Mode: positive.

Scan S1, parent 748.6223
m/z 82.0734   5, 117.0887   8, 142.0921   6, 157.0944   5, 175.1383   8, 188.1400   5, 227.2017   76 = C14H27O2+, 255.2347   26, 283.2641   17 = C18H35O2+, 284.2682   12, 311.2948   81 = C20H39O2+, 312.2989   26, 465.8407   5, 544.3543   6, 676.6035   5, 745.5981   23, 746.6019   10, 748.6185   100 = C42H87NO7P+ (precursor)
-> Tentative composition C42H87NO7P+. Eluted at 7.9 min.

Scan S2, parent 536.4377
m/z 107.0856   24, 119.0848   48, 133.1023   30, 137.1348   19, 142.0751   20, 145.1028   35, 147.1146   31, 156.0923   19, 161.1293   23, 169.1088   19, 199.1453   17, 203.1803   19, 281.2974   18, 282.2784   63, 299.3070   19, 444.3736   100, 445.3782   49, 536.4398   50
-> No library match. No formula scored well. Eluted at 8.4 min.

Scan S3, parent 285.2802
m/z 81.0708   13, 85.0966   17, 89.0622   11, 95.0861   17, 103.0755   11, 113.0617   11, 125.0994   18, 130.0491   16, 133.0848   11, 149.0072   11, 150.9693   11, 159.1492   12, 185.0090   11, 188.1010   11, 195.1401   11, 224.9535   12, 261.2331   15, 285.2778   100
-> Tentative composition C18H37O2+. A better scan would help confirm this. Some main peaks are unassigned, so the spectrum may be mixed. Eluted at 0.6 min.

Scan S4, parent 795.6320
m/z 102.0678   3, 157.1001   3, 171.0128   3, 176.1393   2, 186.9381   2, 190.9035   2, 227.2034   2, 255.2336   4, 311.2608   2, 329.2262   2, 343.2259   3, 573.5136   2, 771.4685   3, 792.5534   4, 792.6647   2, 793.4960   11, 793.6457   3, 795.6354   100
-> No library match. No formula scored well. Eluted at 7.9 min.

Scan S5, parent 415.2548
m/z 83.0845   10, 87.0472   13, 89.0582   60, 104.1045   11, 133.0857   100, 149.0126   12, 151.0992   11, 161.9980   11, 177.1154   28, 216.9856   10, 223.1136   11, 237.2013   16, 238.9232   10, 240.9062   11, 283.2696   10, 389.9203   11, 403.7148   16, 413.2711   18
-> Likely Nonaethylene glycol, OCCOCCOCCOCCOCCOCCOCCOCCOCCO (C18H38O10, [M+H]+). Some main peaks are unassigned, so the spectrum may be mixed. Eluted at 2.6 min.

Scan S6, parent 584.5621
m/z 90.9740   2, 111.1216   3, 210.9312   2, 217.1025   2, 256.7287   3, 270.2807   4, 283.2634   5 = C18H35O2+, 309.3775   2, 311.2952   54 = C20H39O2+, 312.3013   11, 339.3226   4, 415.4585   2, 426.2547   2, 509.4706   2, 551.4089   2, 581.4211   3, 582.3161   2, 584.5613   100 = C36H74NO4+ (precursor)
-> Tentative composition C36H74NO4+. Likely class: Fatty Acyls. Eluted at 6.9 min.

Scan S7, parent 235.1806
m/z 78.9509   5, 86.0953   100 = C5H12N+ (C9H11NO lost), 87.0986   5, 99.9866   6, 118.0001   19, 119.0693   9, 121.9672   5, 166.1116   8, 179.1074   5, 180.9203   5, 183.9115   5, 206.9770   15, 212.0082   6, 217.1152   5, 224.9975   8, 228.9616   9, 229.9993   6, 235.1797   85 = C14H23N2O+ (precursor)
-> C14H23N2O+; most likely C14H22N2O as [M+H]+. No structure assigned. Eluted at 2.5 min.

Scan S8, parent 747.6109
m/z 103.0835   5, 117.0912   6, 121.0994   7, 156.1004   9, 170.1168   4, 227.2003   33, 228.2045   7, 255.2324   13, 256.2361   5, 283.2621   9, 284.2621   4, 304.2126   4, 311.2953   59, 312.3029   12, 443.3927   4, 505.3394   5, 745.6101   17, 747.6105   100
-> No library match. No formula scored well. Eluted at 7.9 min.

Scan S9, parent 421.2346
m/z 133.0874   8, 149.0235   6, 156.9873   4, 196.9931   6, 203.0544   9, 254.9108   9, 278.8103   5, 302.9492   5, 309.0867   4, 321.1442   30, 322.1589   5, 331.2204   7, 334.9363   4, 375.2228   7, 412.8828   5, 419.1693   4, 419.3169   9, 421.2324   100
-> Tentative composition C18H39NaO7P+. This ion alone may not settle the call. Eluted at 5.1 min.

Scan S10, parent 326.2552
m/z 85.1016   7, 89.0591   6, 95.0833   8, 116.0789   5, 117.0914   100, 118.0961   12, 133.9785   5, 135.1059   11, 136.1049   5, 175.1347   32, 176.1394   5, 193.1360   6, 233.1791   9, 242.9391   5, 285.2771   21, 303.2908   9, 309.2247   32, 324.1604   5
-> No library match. No formula scored well. Eluted at 2.9 min.

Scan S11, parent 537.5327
m/z 117.0673   4, 142.0828   4, 180.1026   4, 198.9092   5, 231.9737   4, 244.2115   4, 254.2488   4, 281.3012   14, 282.2805   100 = C18H36NO+, 283.2914   9, 299.3071   38 = C18H39N2O+, 300.3080   9, 310.3064   4, 372.7859   4, 397.3726   4, 444.3701   10, 486.1696   4, 537.5392   32 = C34H69N2O2+ (precursor)
-> Tentative composition C34H69N2O2+. Eluted at 7.1 min.
Possible structures for C34H68N2O2 [M+H]+ (probability): N-[2-(hexadecanoylamino)ethyl]hexadecanamide, CCCCCCCCCCCCCCCC(=O)NCCNC(=O)CCCCCCCCCCCCCCC: 38%; 2-hexyl-N-[2-(2-hexyldecanoylamino)ethyl]decanamide, CCCCCCCCC(CCCCCC)C(=O)NCCNC(=O)C(CCCCCC)CCCCCCCC: 5%; not listed: 57%

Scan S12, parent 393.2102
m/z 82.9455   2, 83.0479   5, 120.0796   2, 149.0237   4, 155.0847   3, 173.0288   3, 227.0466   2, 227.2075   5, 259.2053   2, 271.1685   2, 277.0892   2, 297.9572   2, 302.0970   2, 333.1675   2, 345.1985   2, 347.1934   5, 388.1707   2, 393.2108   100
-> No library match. No formula scored well. Eluted at 2.5 min.

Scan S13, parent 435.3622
m/z 98.9846   100 = H4O4P+, 116.9938   11, 117.0713   5, 119.0894   9, 149.0222   6, 156.0799   4, 227.2029   3, 237.8694   5, 267.1425   5, 303.8744   5, 341.9382   4, 346.1445   4, 347.1921   4, 377.2643   4, 409.8473   4, 411.0423   5, 412.2599   5, 415.2042   5
-> Tentatively Tris(2-ethylhexyl)phosphate, CCCCC(CC)COP(=O)(OCC(CC)CCCC)OCC(CC)CCCC (C24H51O4P, [M+H]+). Likely class: Organic phosphoric acids and derivatives. Eluted at 4.1 min.
Possible structures for C24H51O4P [M+H]+ (probability): Tris(2-ethylhexyl)phosphate, CCCCC(CC)COP(=O)(OCC(CC)CCCC)OCC(CC)CCCC: 62%; not listed: 38%

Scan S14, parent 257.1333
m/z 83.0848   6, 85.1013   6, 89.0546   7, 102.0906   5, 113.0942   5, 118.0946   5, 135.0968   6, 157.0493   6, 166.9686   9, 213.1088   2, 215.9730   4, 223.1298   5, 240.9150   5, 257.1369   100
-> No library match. No formula scored well. Eluted at 2.8 min.

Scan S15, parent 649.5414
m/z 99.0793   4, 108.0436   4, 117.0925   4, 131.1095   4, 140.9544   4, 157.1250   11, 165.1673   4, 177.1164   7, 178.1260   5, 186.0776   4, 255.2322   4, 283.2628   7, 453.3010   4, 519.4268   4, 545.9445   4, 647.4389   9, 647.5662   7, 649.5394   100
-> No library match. No formula scored well. Eluted at 7.9 min.

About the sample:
Sample origin: Homo sapiens
MS platform: maXis
Sample: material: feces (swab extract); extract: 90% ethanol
Project: AMG 500 09202016
Keywords: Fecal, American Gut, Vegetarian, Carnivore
